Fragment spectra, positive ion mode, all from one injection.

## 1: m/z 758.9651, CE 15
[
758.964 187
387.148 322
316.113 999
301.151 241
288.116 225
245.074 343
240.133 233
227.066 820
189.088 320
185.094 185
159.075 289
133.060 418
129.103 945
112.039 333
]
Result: Fragments with one fitting formula: 129.103 C6H13N2O+, 112.039 C5H6NO2+. Formula: undetermined. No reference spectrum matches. The spectrum may be mixed. Eluted at 8.0 min.

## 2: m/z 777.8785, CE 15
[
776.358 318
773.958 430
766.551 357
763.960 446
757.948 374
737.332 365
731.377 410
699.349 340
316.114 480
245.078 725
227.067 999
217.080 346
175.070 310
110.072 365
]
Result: Likely multiply charged ion. This ion alone may not settle the call. (p = 0.90) The spectrum may be mixed. Eluted at 8.1 min.

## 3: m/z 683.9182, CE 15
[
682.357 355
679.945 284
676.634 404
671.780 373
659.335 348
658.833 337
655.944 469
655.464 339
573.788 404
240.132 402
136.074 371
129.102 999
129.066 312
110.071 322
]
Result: Fragments with one fitting formula: 129.066 C5H9N2O2+, 110.071 C5H8N3+. Formula: undetermined. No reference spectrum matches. The spectrum may be mixed. Eluted at 7.8 min.

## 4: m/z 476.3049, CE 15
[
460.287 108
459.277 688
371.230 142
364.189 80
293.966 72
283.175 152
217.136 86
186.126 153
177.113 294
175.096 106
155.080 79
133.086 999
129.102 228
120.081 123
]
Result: Peaks explained: 371.230 C16H35O9+, 283.175 C12H27O7+, 133.086 C6H13O3+. [M+NH4]+ of C20H42O11; best candidate, uncertain: decaethylene glycol, OCCOCCOCCOCCOCCOCCOCCOCCOCCOCCO. (p = 0.67). Eluted at 8.1 min.
Possible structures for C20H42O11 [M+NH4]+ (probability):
  decaethylene glycol, OCCOCCOCCOCCOCCOCCOCCOCCOCCOCCO: 0.67
  something else: 0.33

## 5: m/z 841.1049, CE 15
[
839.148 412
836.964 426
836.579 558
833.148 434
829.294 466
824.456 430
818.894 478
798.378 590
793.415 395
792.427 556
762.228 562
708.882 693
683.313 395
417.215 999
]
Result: Likely multiply charged ion. This ion alone may not settle the call. (p = 0.90) The spectrum may be mixed. Eluted at 8.1 min.

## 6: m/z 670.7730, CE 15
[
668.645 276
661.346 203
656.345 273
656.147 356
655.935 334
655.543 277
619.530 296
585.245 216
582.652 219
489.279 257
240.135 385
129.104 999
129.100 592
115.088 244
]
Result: Fragments with one fitting formula: 115.088 C5H11N2O+. Formula: undetermined. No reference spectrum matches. The spectrum may be mixed. Eluted at 7.8 min.

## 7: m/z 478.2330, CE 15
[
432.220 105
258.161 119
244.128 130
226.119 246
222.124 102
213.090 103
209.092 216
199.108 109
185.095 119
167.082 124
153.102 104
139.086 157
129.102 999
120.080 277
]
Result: Fragments with one fitting formula: 120.080 C8H10N+. Formula: undetermined. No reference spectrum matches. The spectrum may be mixed. Eluted at 7.7 min.

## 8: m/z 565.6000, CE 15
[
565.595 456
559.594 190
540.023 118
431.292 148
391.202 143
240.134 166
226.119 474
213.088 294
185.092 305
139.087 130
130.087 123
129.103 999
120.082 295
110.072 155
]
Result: Likely multiply charged ion. This ion alone may not settle the call. (p = 0.90) The spectrum may be mixed. Eluted at 7.7 min.

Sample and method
Instrument: Waters SYNAPT G2-S
